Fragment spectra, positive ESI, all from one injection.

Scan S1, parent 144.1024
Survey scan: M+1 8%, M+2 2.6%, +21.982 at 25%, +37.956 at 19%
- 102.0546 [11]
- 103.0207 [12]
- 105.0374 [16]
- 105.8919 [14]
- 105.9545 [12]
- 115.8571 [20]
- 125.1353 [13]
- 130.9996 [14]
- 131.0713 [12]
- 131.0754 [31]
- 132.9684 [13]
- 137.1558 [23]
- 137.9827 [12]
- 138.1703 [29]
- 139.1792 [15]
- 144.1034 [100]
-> Best ion formula, uncertain: C7H14NO2+. This scan alone may not settle the call. Some main peaks are unassigned, so the spectrum may be mixed. Retention 10.5 min. Energy setting: 15.

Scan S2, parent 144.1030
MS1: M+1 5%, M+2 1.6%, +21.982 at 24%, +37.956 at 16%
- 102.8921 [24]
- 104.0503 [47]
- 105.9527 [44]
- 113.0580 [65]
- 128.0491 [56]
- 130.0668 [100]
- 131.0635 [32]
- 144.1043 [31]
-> Best ion formula, uncertain: C7H14NO2+. This scan alone may not settle the call. Some main peaks are unassigned, so the spectrum may be mixed. Retention 10.0 min. Energy setting: 15.

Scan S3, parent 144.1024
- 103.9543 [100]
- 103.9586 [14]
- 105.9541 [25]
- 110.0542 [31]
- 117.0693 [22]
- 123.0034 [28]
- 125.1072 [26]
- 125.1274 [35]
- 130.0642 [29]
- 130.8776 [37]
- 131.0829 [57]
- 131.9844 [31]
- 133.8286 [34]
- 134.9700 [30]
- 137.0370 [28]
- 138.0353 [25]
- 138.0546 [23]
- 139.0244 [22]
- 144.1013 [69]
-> Best ion formula, uncertain: C7H14NO2+. This scan alone may not settle the call. Some main peaks are unassigned, so the spectrum may be mixed. The spectrum may be mixed. Retention 10.7 min. Energy setting: 15.

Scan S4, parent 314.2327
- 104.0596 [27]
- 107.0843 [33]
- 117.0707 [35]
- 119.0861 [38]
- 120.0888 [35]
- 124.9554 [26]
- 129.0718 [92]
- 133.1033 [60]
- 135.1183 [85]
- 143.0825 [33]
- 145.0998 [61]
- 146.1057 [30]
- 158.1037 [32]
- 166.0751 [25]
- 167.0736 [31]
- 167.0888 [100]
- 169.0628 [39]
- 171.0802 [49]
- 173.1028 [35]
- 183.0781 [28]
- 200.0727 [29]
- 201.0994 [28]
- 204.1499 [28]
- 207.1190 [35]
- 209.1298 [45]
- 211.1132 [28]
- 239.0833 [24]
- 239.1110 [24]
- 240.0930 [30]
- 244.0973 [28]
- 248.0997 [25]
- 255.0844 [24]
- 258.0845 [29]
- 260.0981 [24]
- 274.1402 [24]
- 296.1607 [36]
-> Ion formula C17H32NO4+; adduct and structure open. This scan alone may not settle the call. Some main peaks are unassigned, so the spectrum may be mixed. The spectrum may be mixed. Retention 6.5 min. Energy setting: 15.

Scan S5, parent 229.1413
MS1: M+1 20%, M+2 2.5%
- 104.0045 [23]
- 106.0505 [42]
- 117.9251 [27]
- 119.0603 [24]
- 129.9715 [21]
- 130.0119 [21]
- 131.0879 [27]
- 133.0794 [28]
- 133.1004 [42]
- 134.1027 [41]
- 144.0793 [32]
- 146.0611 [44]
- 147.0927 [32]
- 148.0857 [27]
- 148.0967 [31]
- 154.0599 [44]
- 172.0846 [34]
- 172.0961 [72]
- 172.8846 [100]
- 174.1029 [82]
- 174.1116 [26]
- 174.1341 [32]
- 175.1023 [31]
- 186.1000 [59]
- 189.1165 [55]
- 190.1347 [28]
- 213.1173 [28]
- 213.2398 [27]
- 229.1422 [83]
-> Fragments with one fitting formula: 174.1341 C6H16N5O+. Retention 9.9 min. Energy setting: 15.

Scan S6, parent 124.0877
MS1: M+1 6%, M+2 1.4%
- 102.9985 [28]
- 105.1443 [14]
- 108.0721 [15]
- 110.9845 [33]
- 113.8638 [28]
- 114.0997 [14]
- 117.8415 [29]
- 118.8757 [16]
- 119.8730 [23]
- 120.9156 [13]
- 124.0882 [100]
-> Best ion formula, uncertain: C6H10N3+. This scan alone may not settle the call. Some main peaks are unassigned, so the spectrum may be mixed. Retention 9.7 min. Energy setting: 15.

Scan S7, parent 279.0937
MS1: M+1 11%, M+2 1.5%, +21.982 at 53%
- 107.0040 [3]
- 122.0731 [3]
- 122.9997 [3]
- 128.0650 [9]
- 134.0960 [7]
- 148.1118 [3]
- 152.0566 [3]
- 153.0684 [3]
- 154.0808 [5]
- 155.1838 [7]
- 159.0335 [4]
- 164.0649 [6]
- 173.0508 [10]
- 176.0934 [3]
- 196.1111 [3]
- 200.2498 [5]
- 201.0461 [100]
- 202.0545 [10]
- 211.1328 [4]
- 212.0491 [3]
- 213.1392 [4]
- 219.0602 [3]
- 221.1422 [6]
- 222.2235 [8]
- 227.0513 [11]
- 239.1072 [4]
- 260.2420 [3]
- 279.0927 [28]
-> Tentatively Triphenylphosphine oxide, O=P(c1ccccc1)(c1ccccc1)c1ccccc1 (C18H15OP, [M+H]+). Likely class: Benzene and substituted derivatives. (p = 0.62). Retention 11.2 min. Energy setting: 15.
Structure candidates for C18H15OP [M+H]+, most likely first: Triphenylphosphine oxide, O=P(c1ccccc1)(c1ccccc1)c1ccccc1 (62%); something else (38%)
Annotated peaks: 201.0461 C12H10OP+ loss of C6H6; 279.0927 precursor

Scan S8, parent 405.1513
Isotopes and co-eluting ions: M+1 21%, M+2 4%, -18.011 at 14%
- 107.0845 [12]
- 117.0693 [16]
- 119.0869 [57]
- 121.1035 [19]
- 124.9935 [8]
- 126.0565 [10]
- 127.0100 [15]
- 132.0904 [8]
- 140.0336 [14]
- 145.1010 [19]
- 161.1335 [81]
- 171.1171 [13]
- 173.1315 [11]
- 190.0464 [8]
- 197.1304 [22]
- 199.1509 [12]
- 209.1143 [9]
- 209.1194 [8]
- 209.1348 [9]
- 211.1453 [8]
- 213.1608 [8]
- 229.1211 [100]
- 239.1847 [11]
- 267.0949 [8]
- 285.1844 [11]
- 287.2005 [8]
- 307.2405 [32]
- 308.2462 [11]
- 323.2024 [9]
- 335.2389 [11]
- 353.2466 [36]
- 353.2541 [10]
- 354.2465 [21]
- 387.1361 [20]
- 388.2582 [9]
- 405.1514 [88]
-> Likely formula C19H26O8 ([M+Na]+, ion C19H26NaO8+). Likely class: Organooxygen compounds. This scan alone may not settle the call. (p = 0.92). Retention 7.1 min. Energy setting: 15.
Structure candidates for C19H26O8 [M+Na]+, most likely first: CC(C)Cc1ccc(C(C)C(=O)OC2OC(C(=O)O)C(O)C(O)C2O)cc1 (43%); something else (57%)
Annotated peaks: 117.0693 C9H9+; 119.0869 C9H11+; 145.1010 C11H13+; 161.1335 C12H17+; 171.1171 C13H15+; 209.1143 C10H18NaO3+; 229.1211 C13H18NaO2+; 405.1514 precursor

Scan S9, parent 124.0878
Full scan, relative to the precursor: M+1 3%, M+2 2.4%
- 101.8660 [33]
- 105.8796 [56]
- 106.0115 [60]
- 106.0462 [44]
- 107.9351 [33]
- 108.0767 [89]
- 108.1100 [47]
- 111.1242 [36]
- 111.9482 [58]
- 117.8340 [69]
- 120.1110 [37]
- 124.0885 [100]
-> Ion formula C6H10N3+; adduct and structure open. This scan alone may not settle the call. Some main peaks are unassigned, so the spectrum may be mixed. Retention 10.0 min. Energy setting: 15.

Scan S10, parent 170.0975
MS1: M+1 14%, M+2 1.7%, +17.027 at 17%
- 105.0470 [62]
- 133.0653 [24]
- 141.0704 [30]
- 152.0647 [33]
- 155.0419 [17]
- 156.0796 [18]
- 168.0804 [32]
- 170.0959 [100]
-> Ion formula C12H12N+; adduct and structure open. This scan alone may not settle the call. Retention 9.2 min. Energy setting: 15.

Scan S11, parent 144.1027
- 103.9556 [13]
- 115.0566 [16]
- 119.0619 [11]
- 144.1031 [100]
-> Best ion formula, uncertain: C7H14NO2+. This scan alone may not settle the call. The spectrum may be mixed. Retention 9.4 min. Energy setting: 15.

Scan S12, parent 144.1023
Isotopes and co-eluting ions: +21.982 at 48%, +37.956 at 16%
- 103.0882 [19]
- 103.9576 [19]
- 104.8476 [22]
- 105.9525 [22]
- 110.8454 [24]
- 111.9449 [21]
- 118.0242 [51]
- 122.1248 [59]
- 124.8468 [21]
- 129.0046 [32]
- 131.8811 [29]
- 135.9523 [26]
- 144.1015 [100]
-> Best ion formula, uncertain: C7H14NO2+. This scan alone may not settle the call. Some main peaks are unassigned, so the spectrum may be mixed. Retention 11.0 min. Energy setting: 15.

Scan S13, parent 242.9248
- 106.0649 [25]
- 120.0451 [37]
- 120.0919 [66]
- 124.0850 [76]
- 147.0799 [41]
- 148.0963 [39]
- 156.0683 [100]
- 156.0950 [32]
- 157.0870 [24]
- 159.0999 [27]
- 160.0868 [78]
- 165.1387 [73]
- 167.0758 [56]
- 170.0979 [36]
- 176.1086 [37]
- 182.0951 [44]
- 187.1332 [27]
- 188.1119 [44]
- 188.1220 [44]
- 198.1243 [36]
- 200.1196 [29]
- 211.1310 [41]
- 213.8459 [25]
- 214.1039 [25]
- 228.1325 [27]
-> No confident match or formula. The spectrum may be mixed. Retention 9.8 min. Energy setting: 15.

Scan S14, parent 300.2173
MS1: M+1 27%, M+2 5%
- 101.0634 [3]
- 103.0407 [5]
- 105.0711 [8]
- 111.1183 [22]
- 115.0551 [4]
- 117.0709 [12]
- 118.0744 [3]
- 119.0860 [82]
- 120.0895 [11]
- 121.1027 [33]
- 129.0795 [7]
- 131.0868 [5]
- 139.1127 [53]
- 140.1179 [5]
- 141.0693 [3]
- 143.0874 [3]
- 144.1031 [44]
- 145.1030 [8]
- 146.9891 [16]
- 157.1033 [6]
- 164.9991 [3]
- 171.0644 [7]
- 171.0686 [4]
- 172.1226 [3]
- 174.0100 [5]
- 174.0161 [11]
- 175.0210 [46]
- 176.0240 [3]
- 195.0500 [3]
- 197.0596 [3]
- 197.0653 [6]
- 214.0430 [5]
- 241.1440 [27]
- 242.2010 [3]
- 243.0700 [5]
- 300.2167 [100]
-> Likely formula C16H29NO4 ([M+H]+, ion C16H30NO4+). Likely class: Fatty Acyls. (p = 0.79). Retention 6.2 min. Energy setting: 15.
Annotated peaks: 105.0711 C8H9+; 111.1183 C8H15+; 115.0551 C9H7+; 117.0709 C9H9+; 119.0860 C9H11+; 131.0868 C10H11+; 139.1127 C9H15O+; 144.1031 C7H14NO2+; 171.0644 C8H11O4+; 241.1440 C13H21O4+ loss of C3H9N; 300.2167 precursor

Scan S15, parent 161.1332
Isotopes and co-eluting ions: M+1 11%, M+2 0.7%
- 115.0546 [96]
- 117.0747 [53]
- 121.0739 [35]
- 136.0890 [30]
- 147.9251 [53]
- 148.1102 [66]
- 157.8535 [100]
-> Best ion formula, uncertain: C12H17+. This scan alone may not settle the call. Some main peaks are unassigned, so the spectrum may be mixed. Retention 7.4 min. Energy setting: 15.

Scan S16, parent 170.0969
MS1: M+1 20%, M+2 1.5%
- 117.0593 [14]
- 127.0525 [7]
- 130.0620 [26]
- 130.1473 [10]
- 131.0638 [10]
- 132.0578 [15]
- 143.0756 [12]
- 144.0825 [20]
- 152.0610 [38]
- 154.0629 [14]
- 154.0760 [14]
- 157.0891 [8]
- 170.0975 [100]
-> Ion formula C12H12N+; adduct and structure open. This scan alone may not settle the call. Retention 10.8 min. Energy setting: 15.

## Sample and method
Mass spectrometer: Waters SYNAPT G2-S
